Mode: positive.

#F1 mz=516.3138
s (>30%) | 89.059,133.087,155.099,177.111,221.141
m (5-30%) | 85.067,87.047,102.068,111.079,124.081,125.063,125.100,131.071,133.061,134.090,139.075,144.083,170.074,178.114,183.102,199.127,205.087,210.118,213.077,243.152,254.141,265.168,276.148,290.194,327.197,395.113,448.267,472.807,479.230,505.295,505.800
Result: Tentative composition C26H46NO9+. A better scan would help confirm this. RT 199 s.

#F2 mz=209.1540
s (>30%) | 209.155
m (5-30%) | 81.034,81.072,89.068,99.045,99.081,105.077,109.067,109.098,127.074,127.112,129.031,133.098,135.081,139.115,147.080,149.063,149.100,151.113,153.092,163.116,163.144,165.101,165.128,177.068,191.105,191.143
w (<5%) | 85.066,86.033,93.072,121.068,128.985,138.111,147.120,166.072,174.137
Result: Losses from the precursor: H2O to 191.143, C4H8 to 153.092. Small ions: 165.128 C11H17O+, 127.112 C8H15O+, 81.034 C5H5O+. Formula: undetermined. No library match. RT 200 s.

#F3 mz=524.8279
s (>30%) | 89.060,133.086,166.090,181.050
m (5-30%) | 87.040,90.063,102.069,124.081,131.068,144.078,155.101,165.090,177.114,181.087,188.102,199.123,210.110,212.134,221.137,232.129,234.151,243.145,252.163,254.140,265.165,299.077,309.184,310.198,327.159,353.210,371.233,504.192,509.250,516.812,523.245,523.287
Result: Small ions: 133.086 C6H13O3+, 89.060 C4H9O2+. Formula: undetermined. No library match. RT 200 s.

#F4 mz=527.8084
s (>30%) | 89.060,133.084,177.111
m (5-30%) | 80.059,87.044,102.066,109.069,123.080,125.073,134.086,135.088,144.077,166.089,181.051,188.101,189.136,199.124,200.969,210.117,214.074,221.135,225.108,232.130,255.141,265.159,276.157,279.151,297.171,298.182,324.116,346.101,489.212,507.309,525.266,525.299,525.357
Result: Small ions: 102.066 C3H8N3O+, 89.060 C4H9O2+, 87.044 C4H7O2+. Formula: undetermined. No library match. RT 201 s.

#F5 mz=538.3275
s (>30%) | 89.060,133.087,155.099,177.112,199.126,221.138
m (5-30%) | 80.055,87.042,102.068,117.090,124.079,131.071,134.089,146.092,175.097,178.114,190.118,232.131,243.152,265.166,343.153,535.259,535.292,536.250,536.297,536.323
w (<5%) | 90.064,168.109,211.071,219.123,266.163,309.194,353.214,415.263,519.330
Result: Small ions: 146.092 C5H12N3O2+, 133.087 C6H13O3+, 131.071 C6H11O3+, 89.060 C4H9O2+. Formula: undetermined. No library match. RT 202 s.

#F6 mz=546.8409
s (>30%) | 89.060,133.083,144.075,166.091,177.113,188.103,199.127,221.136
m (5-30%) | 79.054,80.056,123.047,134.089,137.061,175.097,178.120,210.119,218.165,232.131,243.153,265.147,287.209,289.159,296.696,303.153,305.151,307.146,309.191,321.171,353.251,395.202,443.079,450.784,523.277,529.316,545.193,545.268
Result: Small ions: 137.061 C8H9O2+, 89.060 C4H9O2+, 79.054 C6H7+. Formula: undetermined. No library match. RT 203 s.

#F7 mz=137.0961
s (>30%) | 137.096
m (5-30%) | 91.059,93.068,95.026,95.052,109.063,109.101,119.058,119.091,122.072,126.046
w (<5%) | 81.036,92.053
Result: Composition C9H13O+; not identified further. RT 204 s.

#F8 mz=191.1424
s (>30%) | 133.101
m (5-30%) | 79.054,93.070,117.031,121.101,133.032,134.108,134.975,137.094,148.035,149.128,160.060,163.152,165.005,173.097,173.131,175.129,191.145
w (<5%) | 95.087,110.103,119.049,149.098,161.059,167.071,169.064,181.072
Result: Tentative composition C13H19O+. Estimated probability 0.82. RT 204 s.
Structure candidates for C13H18O [M+H]+, most likely first: 4-(2,3,3-trimethylcyclohexa-1,5-dien-1-yl)but-3-en-2-one, CC(=O)C=CC1=C(C)C(C)(C)CC=C1, p=8%; 3-(4-Isopropylphenyl)isobutyraldehyde, CC(C=O)Cc1ccc(C(C)C)cc1, p=6%; other, p=86%
Peaks: 191.145 = C13H19O+ precursor; 133.101 = C10H13+; 121.101 = C9H13+; 119.049 = C8H7O+; 93.070 = C7H9+; 79.054 = C6H7+

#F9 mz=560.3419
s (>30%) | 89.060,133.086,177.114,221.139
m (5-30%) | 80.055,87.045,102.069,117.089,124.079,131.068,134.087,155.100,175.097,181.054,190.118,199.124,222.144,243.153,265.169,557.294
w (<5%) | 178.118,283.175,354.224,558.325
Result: Tentative composition C28H50NO10+. A better scan would help confirm this. Estimated probability 0.87. RT 205 s.
Peaks: 283.175 = C12H27O7+; 221.139 = C10H21O5+; 175.097 = C8H15O4+; 133.086 = C6H13O3+; 89.060 = C4H9O2+; 87.045 = C4H7O2+

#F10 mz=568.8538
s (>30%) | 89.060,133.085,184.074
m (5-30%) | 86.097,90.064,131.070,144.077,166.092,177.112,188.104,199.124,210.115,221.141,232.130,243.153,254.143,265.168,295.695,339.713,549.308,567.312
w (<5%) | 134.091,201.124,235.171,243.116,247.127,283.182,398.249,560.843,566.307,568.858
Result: Small ions: 144.077 C5H10N3O2+, 89.060 C4H9O2+, 86.097 C5H12N+. Formula: undetermined. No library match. RT 205 s.

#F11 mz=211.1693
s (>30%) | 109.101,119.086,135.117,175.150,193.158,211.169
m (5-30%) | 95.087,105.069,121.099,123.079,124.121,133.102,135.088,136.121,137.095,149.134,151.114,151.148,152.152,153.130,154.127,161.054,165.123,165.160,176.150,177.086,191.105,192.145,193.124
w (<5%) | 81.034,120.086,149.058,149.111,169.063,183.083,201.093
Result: C13H23O2+; most likely C13H22O2 as [M+H]+. No structure assigned. A better scan would help confirm this. Estimated probability 0.84. RT 205 s.
Peaks: 211.169 = C13H23O2+ precursor; 193.158 = C13H21O+; 151.148 = C11H19+; 135.117 = C10H15+; 133.102 = C10H13+; 109.101 = C8H13+; 81.034 = C5H5O+

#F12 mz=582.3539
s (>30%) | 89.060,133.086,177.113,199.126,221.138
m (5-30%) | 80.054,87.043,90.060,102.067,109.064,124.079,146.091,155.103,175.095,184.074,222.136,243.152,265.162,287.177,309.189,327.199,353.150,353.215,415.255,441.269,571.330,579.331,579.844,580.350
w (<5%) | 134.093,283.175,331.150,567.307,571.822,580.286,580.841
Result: Small ions: 133.086 C6H13O3+, 89.060 C4H9O2+. Formula: undetermined. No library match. RT 206 s.

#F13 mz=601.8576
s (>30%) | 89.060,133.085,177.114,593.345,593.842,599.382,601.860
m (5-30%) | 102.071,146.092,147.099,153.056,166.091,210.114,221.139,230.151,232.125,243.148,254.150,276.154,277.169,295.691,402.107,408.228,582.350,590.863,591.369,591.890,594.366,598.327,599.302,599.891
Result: Small ions: 146.092 C5H12N3O2+, 89.060 C4H9O2+. Formula: undetermined. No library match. RT 207 s.

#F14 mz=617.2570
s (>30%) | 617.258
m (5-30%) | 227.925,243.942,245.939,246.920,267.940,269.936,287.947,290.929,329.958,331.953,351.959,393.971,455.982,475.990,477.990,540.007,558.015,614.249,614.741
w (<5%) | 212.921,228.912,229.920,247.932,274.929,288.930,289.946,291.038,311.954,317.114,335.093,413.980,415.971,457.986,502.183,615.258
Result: Tentative composition C30H42NaO12+. A better scan would help confirm this. RT 208 s.

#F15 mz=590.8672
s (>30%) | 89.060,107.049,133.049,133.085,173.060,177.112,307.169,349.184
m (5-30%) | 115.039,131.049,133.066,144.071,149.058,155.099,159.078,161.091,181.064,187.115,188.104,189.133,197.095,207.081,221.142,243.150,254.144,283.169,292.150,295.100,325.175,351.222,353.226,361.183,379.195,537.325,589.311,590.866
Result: Small ions: 115.039 C5H7O3+, 107.049 C7H7O+, 89.060 C4H9O2+. Formula: undetermined. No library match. RT 208 s.

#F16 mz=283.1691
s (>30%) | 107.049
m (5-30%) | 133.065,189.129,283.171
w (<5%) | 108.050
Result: Composition C19H23O2+; not identified further. A better scan would help confirm this. Estimated probability 0.92. RT 208 s.
Peaks: 283.171 = C19H23O2+ precursor; 133.065 = C9H9O+; 107.049 = C7H7O+
